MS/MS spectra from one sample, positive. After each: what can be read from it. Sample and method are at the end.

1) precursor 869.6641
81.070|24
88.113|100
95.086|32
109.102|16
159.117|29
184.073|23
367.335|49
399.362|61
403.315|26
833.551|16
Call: Small ions: 159.117 C12H15+, 109.102 C8H13+, 95.086 C7H11+, 88.113 C5H14N+, 81.070 C6H9+. Eluted at 779 s.

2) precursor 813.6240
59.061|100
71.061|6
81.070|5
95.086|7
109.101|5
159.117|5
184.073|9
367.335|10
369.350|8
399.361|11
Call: Small ions: 95.086 C7H11+, 81.070 C6H9+, 71.061 C3H7N2+, 59.061 C2H7N2+. Eluted at 697 s.

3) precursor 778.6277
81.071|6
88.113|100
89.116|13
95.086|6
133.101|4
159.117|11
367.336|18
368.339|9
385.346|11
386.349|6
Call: Small ions: 159.117 C12H15+, 95.086 C7H11+, 88.113 C5H14N+, 81.071 C6H9+. Eluted at 728 s.

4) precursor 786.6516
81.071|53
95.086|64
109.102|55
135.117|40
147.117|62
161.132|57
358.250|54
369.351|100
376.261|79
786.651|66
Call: Small ions: 161.132 C12H17+, 147.117 C11H15+, 109.102 C8H13+, 95.086 C7H11+, 81.071 C6H9+. Eluted at 793 s.

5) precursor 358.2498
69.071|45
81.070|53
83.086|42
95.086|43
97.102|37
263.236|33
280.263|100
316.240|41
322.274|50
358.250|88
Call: Mass differences fit HCl to 322.274, C2H2O to 316.240. Small ions: 97.102 C7H13+, 95.086 C7H11+, 83.086 C6H11+, 81.070 C6H9+, 69.071 C5H9+. Eluted at 707 s.

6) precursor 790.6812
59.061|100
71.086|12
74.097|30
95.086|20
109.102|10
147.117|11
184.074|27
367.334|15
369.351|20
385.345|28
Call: Small ions: 147.117 C11H15+, 95.086 C7H11+, 74.097 C4H12N+, 71.086 C5H11+, 59.061 C2H7N2+. Eluted at 799 s.

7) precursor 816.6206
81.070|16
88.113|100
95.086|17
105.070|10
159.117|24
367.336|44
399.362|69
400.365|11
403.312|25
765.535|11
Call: Small ions: 159.117 C12H15+, 105.070 C8H9+, 95.086 C7H11+, 88.113 C5H14N+, 81.070 C6H9+. Eluted at 725 s.

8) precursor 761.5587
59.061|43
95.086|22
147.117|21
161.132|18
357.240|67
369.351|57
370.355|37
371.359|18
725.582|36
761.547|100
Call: Tentative composition C44H78N2O6P+. (p = 0.53). Eluted at 752 s.

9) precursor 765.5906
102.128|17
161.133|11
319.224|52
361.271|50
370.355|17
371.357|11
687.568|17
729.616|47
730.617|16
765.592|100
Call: Mass differences fit HCl to 729.616. Small ions: 161.133 C12H17+, 102.128 C6H16N+. Eluted at 782 s.

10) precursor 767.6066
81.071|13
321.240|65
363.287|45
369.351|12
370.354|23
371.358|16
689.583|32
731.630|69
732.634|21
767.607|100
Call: Mass differences fit HCl to 731.630. Small ions: 81.071 C6H9+. Eluted at 798 s.

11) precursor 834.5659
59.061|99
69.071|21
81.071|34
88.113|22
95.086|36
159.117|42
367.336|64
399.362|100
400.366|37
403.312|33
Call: Small ions: 159.117 C12H15+, 95.086 C7H11+, 88.113 C5H14N+, 81.071 C6H9+, 59.061 C2H7N2+. Eluted at 766 s.

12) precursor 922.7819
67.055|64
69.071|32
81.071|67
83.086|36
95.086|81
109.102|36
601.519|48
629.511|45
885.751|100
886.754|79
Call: Main product ions: 95.086 C7H11+, 81.071 C6H9+. Tentative composition C59H104NO6+. (p = 0.53). Eluted at 767 s.

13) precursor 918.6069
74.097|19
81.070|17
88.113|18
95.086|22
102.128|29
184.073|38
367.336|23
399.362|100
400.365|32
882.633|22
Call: Mass differences fit HCl to 882.633. Small ions: 102.128 C6H16N+, 95.086 C7H11+, 88.113 C5H14N+, 81.070 C6H9+, 74.097 C4H12N+. Eluted at 716 s.

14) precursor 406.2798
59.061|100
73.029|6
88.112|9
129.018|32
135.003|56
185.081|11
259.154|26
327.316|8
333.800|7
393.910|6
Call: Tentative composition C20H40NO7+. This spectrum alone may not be enough to confirm it. Much of the strong signal is not assigned to this ion. Eluted at 986 s.

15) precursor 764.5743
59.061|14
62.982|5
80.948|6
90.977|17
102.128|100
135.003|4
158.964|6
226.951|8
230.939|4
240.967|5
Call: Small ions: 102.128 C6H16N+, 59.061 C2H7N2+. Eluted at 993 s.

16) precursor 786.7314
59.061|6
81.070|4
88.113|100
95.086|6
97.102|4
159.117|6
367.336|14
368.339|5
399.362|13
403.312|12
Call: Small ions: 159.117 C12H15+, 95.086 C7H11+, 88.113 C5H14N+, 59.061 C2H7N2+. Eluted at 723 s.

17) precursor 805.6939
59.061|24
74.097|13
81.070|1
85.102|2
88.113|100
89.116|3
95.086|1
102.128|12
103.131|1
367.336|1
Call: Small ions: 102.128 C6H16N+, 88.113 C5H14N+, 74.097 C4H12N+, 59.061 C2H7N2+. Eluted at 717 s.

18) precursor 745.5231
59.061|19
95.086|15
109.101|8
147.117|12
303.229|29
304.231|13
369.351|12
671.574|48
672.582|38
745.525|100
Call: Small ions: 147.117 C11H15+, 109.101 C8H13+, 95.086 C7H11+, 59.061 C2H7N2+. Eluted at 792 s.

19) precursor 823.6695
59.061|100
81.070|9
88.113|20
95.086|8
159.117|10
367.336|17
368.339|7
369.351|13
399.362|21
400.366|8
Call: Small ions: 159.117 C12H15+, 95.086 C7H11+, 88.113 C5H14N+, 81.070 C6H9+, 59.061 C2H7N2+. Eluted at 715 s.

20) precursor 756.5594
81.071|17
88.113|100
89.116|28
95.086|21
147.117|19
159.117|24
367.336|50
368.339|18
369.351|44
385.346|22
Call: Small ions: 159.117 C12H15+, 147.117 C11H15+, 95.086 C7H11+, 88.113 C5H14N+, 81.071 C6H9+. Ranked ion formulas (unconfirmed): C42H78NO10+, score 0.58. If right, neutral C42H77NO10, [M+H]+. Eluted at 737 s.

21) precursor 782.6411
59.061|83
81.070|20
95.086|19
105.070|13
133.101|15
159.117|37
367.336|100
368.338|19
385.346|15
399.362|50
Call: Small ions: 159.117 C12H15+, 133.101 C10H13+, 95.086 C7H11+, 81.070 C6H9+, 59.061 C2H7N2+. Eluted at 723 s.

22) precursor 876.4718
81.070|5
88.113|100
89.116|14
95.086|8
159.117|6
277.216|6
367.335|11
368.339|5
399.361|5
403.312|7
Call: Small ions: 159.117 C12H15+, 95.086 C7H11+, 88.113 C5H14N+, 81.070 C6H9+. Eluted at 765 s.

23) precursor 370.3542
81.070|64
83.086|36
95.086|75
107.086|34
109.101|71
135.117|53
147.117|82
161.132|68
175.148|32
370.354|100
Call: The ion is C27H45+. Class: Steroids and steroid derivatives. The selected precursor is its M+1 isotope peak. (p = 0.98). Eluted at 804 s.

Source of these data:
Source: Homo sapiens
Sample: extract: chloroform/methanol (2:1); material: plasma
Study: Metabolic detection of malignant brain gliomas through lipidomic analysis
